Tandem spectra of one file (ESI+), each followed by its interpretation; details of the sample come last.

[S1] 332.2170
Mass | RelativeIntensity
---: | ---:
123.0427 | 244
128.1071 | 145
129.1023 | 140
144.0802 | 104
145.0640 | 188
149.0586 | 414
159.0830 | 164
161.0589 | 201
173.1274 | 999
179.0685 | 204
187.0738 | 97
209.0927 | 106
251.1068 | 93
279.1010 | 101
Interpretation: Likely formula C15H29N3O5 ([M+H]+, ion C15H30N3O5+). Likely class: Carboxylic acids and derivatives. A better scan would help confirm this. Estimated probability 0.92. tR 211 s.
Assigned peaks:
  128.1071 C7H14NO+
  129.1023 C6H13N2O+
  144.0802 C10H10N+ loss of C5H20N2O5
  145.0640 C10H9O+ loss of C5H21N3O4
  149.0586 C9H9O2+ loss of C6H21N3O3
  161.0589 C10H9O2+ loss of C5H21N3O3
  173.1274 C8H17N2O2+ loss of C7H13NO3

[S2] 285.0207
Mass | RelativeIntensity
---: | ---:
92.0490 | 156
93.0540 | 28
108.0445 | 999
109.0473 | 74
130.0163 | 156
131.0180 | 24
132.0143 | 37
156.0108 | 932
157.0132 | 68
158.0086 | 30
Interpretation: Likely Sulfachloropyridazine, Nc1ccc(S(=O)(=O)Nc2ccc(Cl)nn2)cc1 (C10H9ClN4O2S, [M+H]+). Likely class: Benzene and substituted derivatives. Estimated probability 0.89. tR 212 s.
Assigned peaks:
  92.0490 C6H6N+ from *c1ccc(N)cc1
  108.0445 C6H6NO+ loss of C4H4ClN3OS
  130.0163 C4H5ClN3+ from *Nc1ccc(Cl)nn1
  156.0108 C6H6NO2S+ from *S(=O)(=O)c1ccc(N)cc1
Ranked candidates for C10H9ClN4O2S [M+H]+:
  89% Sulfachloropyridazine, Nc1ccc(S(=O)(=O)Nc2ccc(Cl)nn2)cc1
  4% Sulfaclozine, Nc1ccc(S(=O)(=O)Nc2cncc(Cl)n2)cc1
  7% other

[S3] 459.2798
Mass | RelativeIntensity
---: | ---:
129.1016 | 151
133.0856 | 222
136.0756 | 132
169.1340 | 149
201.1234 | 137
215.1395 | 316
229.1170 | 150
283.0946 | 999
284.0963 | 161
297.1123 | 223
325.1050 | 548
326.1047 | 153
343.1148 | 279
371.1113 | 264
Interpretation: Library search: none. Formula: undetermined. Fragments with one fitting formula: 169.1340 C9H17N2O+. tR 217 s.

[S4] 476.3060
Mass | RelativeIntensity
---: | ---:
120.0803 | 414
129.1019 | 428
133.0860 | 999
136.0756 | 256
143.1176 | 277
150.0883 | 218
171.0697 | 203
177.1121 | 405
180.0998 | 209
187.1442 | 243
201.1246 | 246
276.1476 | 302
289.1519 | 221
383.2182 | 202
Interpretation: Tentative composition C20H46NO11+. A better scan would help confirm this. tR 217 s.

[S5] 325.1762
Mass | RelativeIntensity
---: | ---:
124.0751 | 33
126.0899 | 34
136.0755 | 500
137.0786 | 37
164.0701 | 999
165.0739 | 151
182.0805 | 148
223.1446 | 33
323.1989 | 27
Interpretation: Tentative composition C16H25N2O5+. The call may need more than this one scan. Estimated probability 0.71. tR 222 s.
Assigned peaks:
  136.0755 C8H10NO+ loss of C8H15NO4
  164.0701 C9H10NO2+ loss of C7H15NO3
  182.0805 C9H12NO3+ loss of C7H13NO2

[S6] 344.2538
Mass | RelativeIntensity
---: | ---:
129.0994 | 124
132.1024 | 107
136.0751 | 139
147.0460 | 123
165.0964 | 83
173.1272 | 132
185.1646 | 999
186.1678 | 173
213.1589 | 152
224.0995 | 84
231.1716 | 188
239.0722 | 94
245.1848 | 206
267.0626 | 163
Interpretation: Tentative composition C17H34N3O4+. Estimated probability 0.89. tR 223 s.
Assigned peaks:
  132.1024 C6H14NO2+
  136.0751 C8H10NO+
  173.1272 C8H17N2O2+ loss of C9H17NO2
  185.1646 C10H21N2O+ loss of C7H13NO3
  213.1589 C11H21N2O2+ loss of C6H13NO2
  231.1716 C14H21N3+•
  245.1848 C12H25N2O3+ loss of C5H9NO
Ranked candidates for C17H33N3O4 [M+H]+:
  15% Val-Ile-Ile, CCC(C)C(NC(=O)C(NC(=O)C(N)C(C)C)C(C)CC)C(=O)O
  10% Val-Ile-Leu, CCC(C)C(NC(=O)C(N)C(C)C)C(=O)NC(CC(C)C)C(=O)O
  6% Val-Leu-Ile, CCC(C)C(NC(=O)C(CC(C)C)NC(=O)C(N)C(C)C)C(=O)O
  5% Ile-Val-Leu, CCC(C)C(N)C(=O)NC(C(=O)NC(CC(C)C)C(=O)O)C(C)C
  4% Leu-Val-Ile, CCC(C)C(NC(=O)C(NC(=O)C(N)CC(C)C)C(C)C)C(=O)O
  60% other

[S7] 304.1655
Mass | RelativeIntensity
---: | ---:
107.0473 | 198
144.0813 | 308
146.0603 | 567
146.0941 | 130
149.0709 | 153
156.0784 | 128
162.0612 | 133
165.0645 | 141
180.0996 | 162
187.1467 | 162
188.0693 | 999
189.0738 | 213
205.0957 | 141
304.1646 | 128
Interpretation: Tentatively Val-trp, CC(C)C(N)C(=O)NC(Cc1c[nH]c2ccccc12)C(=O)O or a related isomer (C16H21N3O3, [M+H]+). Estimated probability 0.64. tR 224 s.
Assigned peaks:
  107.0473 C5H5N3+•
  144.0813 C10H10N+ loss of C6H12N2O3
  146.0603 C9H8NO+ loss of C7H14N2O2
  149.0709 C8H9N2O+ loss of C8H13NO2
  165.0645 C8H9N2O2+ loss of C8H13NO
  187.1467 C14H19+ loss of C2H3N3O3
  188.0693 C11H10NO2+ loss of C5H12N2O
  205.0957 C11H13N2O2+ loss of C5H9NO
  304.1646 precursor
Ranked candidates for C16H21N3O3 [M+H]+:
  14% Val-trp, CC(C)C(N)C(=O)NC(Cc1c[nH]c2ccccc12)C(=O)O
  9% 2-(2-aminopentanoylamino)-3-(1H-indol-3-yl)propanoic acid, CCCC(N)C(=O)NC(Cc1c[nH]c2ccccc12)C(=O)O
  77% other

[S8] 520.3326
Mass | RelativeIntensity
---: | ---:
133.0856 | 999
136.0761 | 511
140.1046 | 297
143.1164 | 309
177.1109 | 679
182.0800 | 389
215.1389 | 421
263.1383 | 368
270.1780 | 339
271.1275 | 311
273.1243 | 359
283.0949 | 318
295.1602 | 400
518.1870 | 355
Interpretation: Tentative composition C22H50NO12+. A better scan would help confirm this. tR 228 s.

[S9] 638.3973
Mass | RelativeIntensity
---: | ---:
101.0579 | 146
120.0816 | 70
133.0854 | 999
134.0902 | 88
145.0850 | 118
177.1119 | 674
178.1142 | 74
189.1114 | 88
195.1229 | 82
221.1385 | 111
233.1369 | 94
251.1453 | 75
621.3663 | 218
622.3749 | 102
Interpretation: Likely formula C27H56O15 ([M+NH4]+, ion C27H60NO15+). Estimated probability 0.83. tR 235 s.
Assigned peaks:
  133.0854 C6H13O3+
  145.0850 C7H13O3+
  177.1119 C8H17O4+
  189.1114 C9H17O4+
  195.1229 C8H19O5+
  221.1385 C10H21O5+
  233.1369 C11H21O5+
  621.3663 C27H57O15+ loss of NH3
Ranked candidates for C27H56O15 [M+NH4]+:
  15% OCCOCCOCCOCCOCCOCCOCC(O)COCCOCCOCCOCCOCCOCCO (in silico)
  3% COC(O)COCCOCCOCCOCCOCCOCCOCCOCCOCCOCCOCCOCCO
  82% other

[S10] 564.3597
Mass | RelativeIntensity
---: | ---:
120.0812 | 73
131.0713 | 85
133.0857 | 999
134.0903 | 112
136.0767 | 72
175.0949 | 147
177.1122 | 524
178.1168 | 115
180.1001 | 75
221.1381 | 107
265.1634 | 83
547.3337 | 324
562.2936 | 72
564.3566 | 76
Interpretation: Likely dodecaethylene glycol, OCCOCCOCCOCCOCCOCCOCCOCCOCCOCCOCCOCCO (C24H50O13, [M+NH4]+). Likely class: Organooxygen compounds. Estimated probability 0.77. tR 235 s.
Assigned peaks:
  133.0857 C6H13O3+ from *CCOCCOCCO
  175.0949 C8H15O4+
  177.1122 C8H17O4+ from *CCOCCOCCOCCO
  221.1381 C10H21O5+ from *CCOCCOCCOCCOCCO
  265.1634 C12H25O6+ from *CCOCCOCCOCCOCCOCCO
  547.3337 C24H51O13+ loss of NH3
  564.3566 precursor
Ranked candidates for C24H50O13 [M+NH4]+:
  77% dodecaethylene glycol, OCCOCCOCCOCCOCCOCCOCCOCCOCCOCCOCCOCCO
  23% other

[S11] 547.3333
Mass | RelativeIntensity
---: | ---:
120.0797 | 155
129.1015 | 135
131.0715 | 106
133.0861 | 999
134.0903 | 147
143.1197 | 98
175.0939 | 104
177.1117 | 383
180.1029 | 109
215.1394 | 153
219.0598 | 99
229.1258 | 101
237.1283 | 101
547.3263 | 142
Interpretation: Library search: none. Formula: undetermined. Fragments with one fitting formula: 133.0861 C6H13O3+. Often a marker: 133.0861 (polyethylene glycol unit); isomers are possible. tR 235 s.

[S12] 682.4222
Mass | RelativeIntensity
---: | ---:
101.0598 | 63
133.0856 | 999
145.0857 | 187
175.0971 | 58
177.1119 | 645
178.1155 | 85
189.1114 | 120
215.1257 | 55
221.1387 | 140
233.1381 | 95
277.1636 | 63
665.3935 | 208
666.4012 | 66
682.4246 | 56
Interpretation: Likely formula C29H60O16 ([M+NH4]+, ion C29H64NO16+). Estimated probability 0.77. tR 241 s.
Assigned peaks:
  101.0598 C5H9O2+
  133.0856 C6H13O3+
  145.0857 C7H13O3+
  175.0971 C8H15O4+
  177.1119 C8H17O4+
  189.1114 C9H17O4+
  215.1257 C11H19O4+
  221.1387 C10H21O5+
  233.1381 C11H21O5+
  277.1636 C13H25O6+
  665.3935 C29H61O16+ loss of NH3
  682.4246 precursor
Ranked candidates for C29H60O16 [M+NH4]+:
  12% OCCOCCOCCOCCOCCOCCOCCOCC(O)COCCOCCOCCOCCOCCOCCO (in silico)
  5% COC(O)COCCOCCOCCOCCOCCOCCOCCOCCOCCOCCOCCOCCOCCO
  4% OCCOCCOCCOCCOCCOCCOCC(O)CC(O)COCCOCCOCCOCCOCCOCCO (in silico)
  79% other

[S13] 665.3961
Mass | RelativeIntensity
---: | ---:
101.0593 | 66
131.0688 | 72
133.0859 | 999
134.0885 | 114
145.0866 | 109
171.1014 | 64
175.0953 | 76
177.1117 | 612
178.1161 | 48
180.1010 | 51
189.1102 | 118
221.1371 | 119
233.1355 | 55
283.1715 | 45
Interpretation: Likely formula C29H60O16 ([M+H]+, ion C29H61O16+). Estimated probability 0.76. tR 241 s.
Assigned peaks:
  101.0593 C5H9O2+
  133.0859 C6H13O3+
  145.0866 C7H13O3+
  171.1014 C9H15O3+
  175.0953 C8H15O4+
  177.1117 C8H17O4+
  221.1371 C10H21O5+

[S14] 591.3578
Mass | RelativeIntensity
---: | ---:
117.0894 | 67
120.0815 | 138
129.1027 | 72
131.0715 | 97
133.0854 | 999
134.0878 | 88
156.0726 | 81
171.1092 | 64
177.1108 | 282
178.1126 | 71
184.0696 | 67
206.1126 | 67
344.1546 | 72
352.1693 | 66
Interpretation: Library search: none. Formula: undetermined. Fragments with one fitting formula: 129.1027 C6H13N2O+, 120.0815 C8H10N+. tR 243 s.

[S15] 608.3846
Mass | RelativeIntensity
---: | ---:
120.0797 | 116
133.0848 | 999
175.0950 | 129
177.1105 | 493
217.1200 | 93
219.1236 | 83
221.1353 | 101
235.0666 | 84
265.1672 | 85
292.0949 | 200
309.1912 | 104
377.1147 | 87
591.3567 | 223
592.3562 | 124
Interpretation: Likely HO-PEG13-OH, OCCOCCOCCOCCOCCOCCOCCOCCOCCOCCOCCOCCOCCO (C26H54O14, [M+NH4]+). Likely class: Organooxygen compounds. Estimated probability 0.79. tR 244 s.
Assigned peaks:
  133.0848 C6H13O3+ from *CCOCCOCCO
  175.0950 C8H15O4+
  177.1105 C8H17O4+ from *CCOCCOCCOCCO
  219.1236 C10H19O5+
  309.1912 C14H29O7+ from *CCOCCOCCOCCOCCOCCOCCO
  591.3567 C26H55O14+ loss of NH3
  592.3562 C25H54NO14+ loss of CH4
Ranked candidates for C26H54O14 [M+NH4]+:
  79% HO-PEG13-OH, OCCOCCOCCOCCOCCOCCOCCOCCOCCOCCOCCOCCOCCO
  21% other

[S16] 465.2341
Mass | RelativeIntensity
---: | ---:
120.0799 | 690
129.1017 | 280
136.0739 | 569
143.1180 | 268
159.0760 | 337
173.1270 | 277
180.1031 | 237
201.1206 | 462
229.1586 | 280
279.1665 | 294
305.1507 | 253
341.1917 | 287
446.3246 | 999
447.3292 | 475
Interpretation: Tentative composition C22H33N4O7+. A better scan would help confirm this. Estimated probability 0.78. tR 246 s.
Assigned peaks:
  120.0799 C8H10N+
  129.1017 C6H13N2O+
  136.0739 C6H8N4+•
  143.1180 C7H15N2O+
  159.0760 C6H11N2O3+
  173.1270 C8H17N2O2+
  229.1586 C16H21O+
  279.1665 C10H23N4O5+ loss of C12H10O2
  341.1917 C16H27N3O5+•

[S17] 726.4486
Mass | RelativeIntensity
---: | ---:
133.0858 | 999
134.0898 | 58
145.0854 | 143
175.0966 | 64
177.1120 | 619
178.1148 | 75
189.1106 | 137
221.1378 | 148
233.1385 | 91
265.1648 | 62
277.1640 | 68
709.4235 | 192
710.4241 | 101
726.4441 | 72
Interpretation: Likely formula C31H64O17 ([M+NH4]+, ion C31H68NO17+). Estimated probability 0.77. tR 247 s.
Assigned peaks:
  133.0858 C6H13O3+
  145.0854 C7H13O3+
  175.0966 C8H15O4+
  177.1120 C8H17O4+
  189.1106 C9H17O4+
  221.1378 C10H21O5+
  233.1385 C11H21O5+
  265.1648 C12H25O6+
  277.1640 C13H25O6+
  709.4235 C31H65O17+ loss of NH3
  726.4441 precursor
Ranked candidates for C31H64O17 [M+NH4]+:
  10% OCCOCCOCCOCCOCCOCCOCCOCC(O)COCCOCCOCCOCCOCCOCCOCCO (in silico)
  90% other

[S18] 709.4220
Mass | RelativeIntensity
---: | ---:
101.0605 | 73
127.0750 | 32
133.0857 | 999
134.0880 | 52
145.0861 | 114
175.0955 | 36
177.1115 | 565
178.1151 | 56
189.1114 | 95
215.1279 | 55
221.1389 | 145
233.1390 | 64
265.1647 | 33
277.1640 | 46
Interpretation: Tentative composition C31H65O17+. A better scan would help confirm this. Estimated probability 0.80. tR 247 s.
Assigned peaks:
  101.0605 C5H9O2+
  133.0857 C6H13O3+
  145.0861 C7H13O3+
  177.1115 C8H17O4+
  189.1114 C9H17O4+
  215.1279 C11H19O4+
  221.1389 C10H21O5+
  233.1390 C11H21O5+
  277.1640 C13H25O6+

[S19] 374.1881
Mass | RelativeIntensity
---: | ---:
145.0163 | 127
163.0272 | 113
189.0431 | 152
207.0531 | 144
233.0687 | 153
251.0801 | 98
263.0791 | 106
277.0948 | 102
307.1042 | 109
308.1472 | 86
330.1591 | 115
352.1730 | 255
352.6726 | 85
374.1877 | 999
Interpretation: Tentative composition C20H25FN3O3+. A better scan would help confirm this. tR 248 s.

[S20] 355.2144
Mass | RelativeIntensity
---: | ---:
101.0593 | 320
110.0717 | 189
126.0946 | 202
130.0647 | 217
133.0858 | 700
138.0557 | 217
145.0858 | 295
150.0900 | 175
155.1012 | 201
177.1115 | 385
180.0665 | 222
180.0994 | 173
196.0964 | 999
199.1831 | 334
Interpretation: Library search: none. Formula: undetermined. Fragments with one fitting formula: 138.0557 C7H8NO2+, 130.0647 C9H8N+. Often a marker: 130.0647 (indole methylene); isomers are possible. tR 248 s.

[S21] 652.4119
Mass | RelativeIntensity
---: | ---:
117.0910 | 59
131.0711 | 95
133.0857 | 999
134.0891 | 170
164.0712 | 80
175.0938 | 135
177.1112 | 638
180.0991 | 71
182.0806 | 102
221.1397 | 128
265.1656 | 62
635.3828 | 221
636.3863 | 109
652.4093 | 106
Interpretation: Likely HO-PEG14-OH, OCCOCCOCCOCCOCCOCCOCCOCCOCCOCCOCCOCCOCCOCCO (C28H58O15, [M+NH4]+). Likely class: Organooxygen compounds. Estimated probability 0.81. tR 250 s.
Assigned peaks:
  117.0910 C6H13O2+
  131.0711 C6H11O3+
  133.0857 C6H13O3+ from *CCOCCOCCO
  164.0712 C9H10NO2+
  177.1112 C8H17O4+ from *CCOCCOCCOCCO
  182.0806 C9H12NO3+
  221.1397 C13H19NO2+•
  265.1656 C12H25O6+ from *CCOCCOCCOCCOCCOCCO
  635.3828 C28H59O15+ loss of NH3
  652.4093 precursor
Ranked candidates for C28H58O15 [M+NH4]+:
  81% HO-PEG14-OH, OCCOCCOCCOCCOCCOCCOCCOCCOCCOCCOCCOCCOCCOCCO
  19% other

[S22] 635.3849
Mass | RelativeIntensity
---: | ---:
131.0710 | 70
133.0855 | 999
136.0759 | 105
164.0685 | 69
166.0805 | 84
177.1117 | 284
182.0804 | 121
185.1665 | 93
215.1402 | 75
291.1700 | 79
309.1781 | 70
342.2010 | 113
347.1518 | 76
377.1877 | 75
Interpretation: Likely HO-PEG14-OH, OCCOCCOCCOCCOCCOCCOCCOCCOCCOCCOCCOCCOCCOCCO (C28H58O15, [M+H]+). Likely class: Organooxygen compounds. Estimated probability 0.84. tR 251 s.
Assigned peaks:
  131.0710 C6H11O3+
  133.0855 C6H13O3+ from *CCOCCOCCO
  177.1117 C8H17O4+ from *CCOCCOCCOCCO
  342.2010 C18H30O6+•
  347.1518 C12H27O11+
Ranked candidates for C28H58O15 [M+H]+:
  84% HO-PEG14-OH, OCCOCCOCCOCCOCCOCCOCCOCCOCCOCCOCCOCCOCCOCCO
  5% COC(COCCO)COCC(COCC(COCC(COCC(COCC(COCCO)OC)OC)OC)OC)OC
  11% other

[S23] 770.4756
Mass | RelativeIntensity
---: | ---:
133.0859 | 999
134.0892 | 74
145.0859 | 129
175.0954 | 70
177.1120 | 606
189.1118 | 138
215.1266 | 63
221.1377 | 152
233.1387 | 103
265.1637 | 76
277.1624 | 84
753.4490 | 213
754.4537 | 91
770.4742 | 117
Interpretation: Tentative composition C33H72NO18+. Estimated probability 0.65. tR 253 s.
Assigned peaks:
  133.0859 C6H13O3+
  145.0859 C7H13O3+
  175.0954 C8H15O4+
  177.1120 C8H17O4+
  189.1118 C9H17O4+
  215.1266 C11H19O4+
  221.1377 C10H21O5+
  233.1387 C11H21O5+
  265.1637 C12H25O6+
  277.1624 C13H25O6+
  753.4490 C33H69O18+ loss of NH3
  770.4742 precursor

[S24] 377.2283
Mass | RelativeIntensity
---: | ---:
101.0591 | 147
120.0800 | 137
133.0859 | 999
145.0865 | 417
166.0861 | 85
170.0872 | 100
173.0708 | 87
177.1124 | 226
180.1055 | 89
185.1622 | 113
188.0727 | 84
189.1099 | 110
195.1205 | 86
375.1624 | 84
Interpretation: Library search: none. Formula: undetermined. Fragments with one fitting formula: 120.0800 C8H10N+. tR 254 s.

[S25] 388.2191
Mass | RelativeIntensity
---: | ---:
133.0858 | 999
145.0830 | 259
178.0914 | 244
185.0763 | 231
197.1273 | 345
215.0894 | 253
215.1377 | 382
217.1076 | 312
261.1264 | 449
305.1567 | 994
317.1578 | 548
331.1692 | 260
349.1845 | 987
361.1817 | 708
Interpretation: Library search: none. Formula: undetermined. tR 255 s.

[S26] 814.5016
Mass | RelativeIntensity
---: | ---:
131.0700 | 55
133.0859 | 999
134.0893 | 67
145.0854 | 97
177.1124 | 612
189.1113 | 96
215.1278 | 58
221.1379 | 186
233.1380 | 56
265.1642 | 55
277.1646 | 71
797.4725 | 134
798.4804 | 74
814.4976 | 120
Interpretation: Tentative composition C35H76NO19+. Estimated probability 0.65. tR 260 s.
Assigned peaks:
  131.0700 C6H11O3+
  133.0859 C6H13O3+
  145.0854 C7H13O3+
  177.1124 C8H17O4+
  189.1113 C9H17O4+
  215.1278 C11H19O4+
  221.1379 C10H21O5+
  233.1380 C11H21O5+
  265.1642 C12H25O6+
  277.1646 C13H25O6+
  797.4725 C35H73O19+ loss of NH3
  814.4976 precursor

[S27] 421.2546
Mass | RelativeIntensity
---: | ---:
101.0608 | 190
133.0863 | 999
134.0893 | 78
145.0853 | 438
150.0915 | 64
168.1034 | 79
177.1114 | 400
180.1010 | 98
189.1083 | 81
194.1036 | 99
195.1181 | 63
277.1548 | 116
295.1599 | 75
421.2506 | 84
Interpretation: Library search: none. Formula: undetermined. Fragments with one fitting formula: 150.0915 C9H12NO+, 133.0863 C6H13O3+. Often a marker: 133.0863 (polyethylene glycol unit); isomers are possible. tR 266 s.

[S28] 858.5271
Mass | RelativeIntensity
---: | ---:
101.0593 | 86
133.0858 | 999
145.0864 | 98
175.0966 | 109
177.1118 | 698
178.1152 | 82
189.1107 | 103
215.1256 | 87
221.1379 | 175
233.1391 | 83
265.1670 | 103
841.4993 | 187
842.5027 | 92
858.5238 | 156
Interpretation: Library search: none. Formula: undetermined. Precursor loses NH3 to 841.4993. Fragments with one fitting formula: 145.0864 C7H13O3+. tR 267 s.

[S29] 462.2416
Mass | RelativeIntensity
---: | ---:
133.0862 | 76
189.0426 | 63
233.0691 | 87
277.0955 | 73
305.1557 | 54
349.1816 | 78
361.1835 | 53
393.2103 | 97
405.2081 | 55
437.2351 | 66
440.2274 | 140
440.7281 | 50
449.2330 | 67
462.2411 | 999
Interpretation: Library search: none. Formula: undetermined. Fragments with one fitting formula: 133.0862 C6H13O3+. Often a marker: 133.0862 (polyethylene glycol unit); isomers are possible. tR 270 s.

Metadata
The study covers: Homo sapiens, Rattus norvegicus
Mass spectrometer: maXis
Preparation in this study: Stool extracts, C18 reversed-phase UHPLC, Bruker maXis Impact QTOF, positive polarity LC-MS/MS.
Material: stool
Method: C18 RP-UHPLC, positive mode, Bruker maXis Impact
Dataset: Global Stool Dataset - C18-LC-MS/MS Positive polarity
Tags: Stool
